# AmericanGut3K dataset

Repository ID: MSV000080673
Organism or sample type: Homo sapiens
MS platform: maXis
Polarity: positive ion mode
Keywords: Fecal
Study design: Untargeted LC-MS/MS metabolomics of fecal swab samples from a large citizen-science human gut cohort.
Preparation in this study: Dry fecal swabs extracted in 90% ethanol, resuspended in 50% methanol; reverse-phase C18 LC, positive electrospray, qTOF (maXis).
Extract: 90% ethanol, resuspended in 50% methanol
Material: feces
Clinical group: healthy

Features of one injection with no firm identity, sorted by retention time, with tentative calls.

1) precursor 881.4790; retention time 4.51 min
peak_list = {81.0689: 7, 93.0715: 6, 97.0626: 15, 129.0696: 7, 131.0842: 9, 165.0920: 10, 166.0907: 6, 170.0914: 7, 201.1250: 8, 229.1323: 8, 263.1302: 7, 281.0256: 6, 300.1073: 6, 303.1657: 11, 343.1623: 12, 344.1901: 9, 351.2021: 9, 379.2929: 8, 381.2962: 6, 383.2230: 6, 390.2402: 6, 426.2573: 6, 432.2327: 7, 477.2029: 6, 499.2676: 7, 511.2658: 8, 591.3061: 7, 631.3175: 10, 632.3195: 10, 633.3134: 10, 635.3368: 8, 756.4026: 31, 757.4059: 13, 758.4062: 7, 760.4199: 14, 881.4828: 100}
Small ions: 170.0914 C7H12N3O2+, 129.0696 C10H9+, 81.0689 C6H9+.

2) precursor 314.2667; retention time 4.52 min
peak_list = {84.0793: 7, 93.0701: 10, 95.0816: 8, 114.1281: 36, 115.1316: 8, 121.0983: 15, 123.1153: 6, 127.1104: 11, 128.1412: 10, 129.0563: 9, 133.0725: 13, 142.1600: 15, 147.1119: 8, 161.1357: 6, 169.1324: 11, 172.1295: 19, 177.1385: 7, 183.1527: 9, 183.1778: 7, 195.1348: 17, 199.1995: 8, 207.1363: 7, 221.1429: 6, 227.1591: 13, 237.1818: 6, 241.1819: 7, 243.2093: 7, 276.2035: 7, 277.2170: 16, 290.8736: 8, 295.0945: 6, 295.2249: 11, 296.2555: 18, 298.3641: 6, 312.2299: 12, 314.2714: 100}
Mass differences fit H2O to 296.2555. Small ions: 114.1281 C7H16N+, 93.0701 C7H9+.

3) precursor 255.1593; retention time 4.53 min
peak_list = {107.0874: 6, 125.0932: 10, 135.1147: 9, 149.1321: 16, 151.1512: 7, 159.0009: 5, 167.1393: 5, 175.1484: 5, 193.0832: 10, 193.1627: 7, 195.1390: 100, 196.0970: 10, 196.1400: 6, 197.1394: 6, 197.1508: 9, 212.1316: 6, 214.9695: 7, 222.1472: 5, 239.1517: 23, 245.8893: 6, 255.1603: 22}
Best ion formula, uncertain: C14H23O4+. This scan alone may not settle the call.

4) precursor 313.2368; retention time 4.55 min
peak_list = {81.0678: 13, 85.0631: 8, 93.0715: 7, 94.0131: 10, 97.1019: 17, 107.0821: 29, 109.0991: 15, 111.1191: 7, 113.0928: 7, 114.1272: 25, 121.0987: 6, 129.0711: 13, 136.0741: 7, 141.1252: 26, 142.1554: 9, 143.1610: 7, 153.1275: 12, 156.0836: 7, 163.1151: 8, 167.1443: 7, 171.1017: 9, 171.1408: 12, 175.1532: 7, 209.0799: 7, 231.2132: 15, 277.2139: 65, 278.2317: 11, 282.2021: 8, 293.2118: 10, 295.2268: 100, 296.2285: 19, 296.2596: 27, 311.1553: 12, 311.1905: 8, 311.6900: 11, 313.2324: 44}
Likely formula C18H32O4 ([M+H]+, ion C18H33O4+).

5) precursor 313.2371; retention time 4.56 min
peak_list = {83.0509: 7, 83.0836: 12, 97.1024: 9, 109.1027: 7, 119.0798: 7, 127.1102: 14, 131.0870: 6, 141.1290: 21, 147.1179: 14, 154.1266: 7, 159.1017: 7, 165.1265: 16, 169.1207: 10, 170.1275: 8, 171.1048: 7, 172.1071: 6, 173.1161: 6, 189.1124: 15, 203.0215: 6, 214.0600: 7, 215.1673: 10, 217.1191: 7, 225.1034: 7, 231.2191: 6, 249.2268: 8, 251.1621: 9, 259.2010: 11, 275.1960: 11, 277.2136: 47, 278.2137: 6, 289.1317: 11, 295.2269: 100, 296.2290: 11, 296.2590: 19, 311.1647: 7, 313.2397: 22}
The ion is C18H33O4+. This scan alone may not settle the call.

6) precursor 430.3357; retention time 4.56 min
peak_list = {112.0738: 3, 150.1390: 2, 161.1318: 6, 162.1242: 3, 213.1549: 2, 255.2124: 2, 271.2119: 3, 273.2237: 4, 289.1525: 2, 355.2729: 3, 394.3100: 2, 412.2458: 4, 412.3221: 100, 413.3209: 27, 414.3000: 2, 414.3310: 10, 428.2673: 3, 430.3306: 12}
Tentative formulas, best first: C24H48NO3S+ (48% of fragment height). Small ions: 161.1318 C12H17+.

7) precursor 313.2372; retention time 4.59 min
peak_list = {79.0547: 3, 81.0695: (9, "C6H9+"), 83.0853: 3, 95.0883: 3, 96.0880: 3, 97.1019: (7, "C7H13+"), 99.0810: (7, "C6H11O+"), 107.0836: 4, 109.0998: 11, 117.0708: 3, 121.1055: 3, 123.1042: 5, 126.0634: 4, 128.1383: 3, 133.1027: 5, 135.1133: 6, 136.1185: 4, 141.1294: 17, 151.1151: 6, 153.1273: (6, "C10H17O+"), 161.1325: (4, "C12H17+"), 165.1255: 3, 167.0812: 3, 169.1207: 20, 172.1236: 3, 219.1811: 4, 249.2193: 3, 250.2262: 6, 253.1553: 3, 254.0986: 3, 255.1468: 3, 277.2163: (33, "C18H29O2+ (2 H2O lost)"), 278.2208: 11, 279.2395: 4, 295.2274: (100, "C18H31O3+ (H2O lost)"), 296.2300: 28}
The ion is C18H33O4+. This scan alone may not settle the call. Confidence 0.97.

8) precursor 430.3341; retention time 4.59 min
peak_list = {85.0760: 3, 87.0940: 3, 96.0872: 2, 112.0784: 6, 121.1019: 4, 124.1155: 3, 140.1029: 4, 161.1311: (5, "C12H17+"), 166.0920: 2, 205.1431: 4, 213.1657: 3, 214.1345: 2, 243.1865: 2, 249.1660: 2, 251.1787: 4, 255.2121: 4, 257.2135: 3, 264.9364: 3, 271.2105: 9, 273.2181: 4, 289.1233: 3, 337.1971: 2, 359.0569: 2, 393.2152: 3, 394.3041: 4, 395.4742: 3, 396.6841: 2, 397.2784: 4, 400.1176: 2, 412.3222: (100, "C27H42NO2+ (H2O lost)"), 412.4142: 2, 412.7643: 2, 413.2717: 3, 413.3199: 19, 414.3424: 16, 430.3337: (16, "precursor")}
Best ion formula, uncertain: C27H44NO3+. This scan alone may not settle the call. Confidence 0.74.
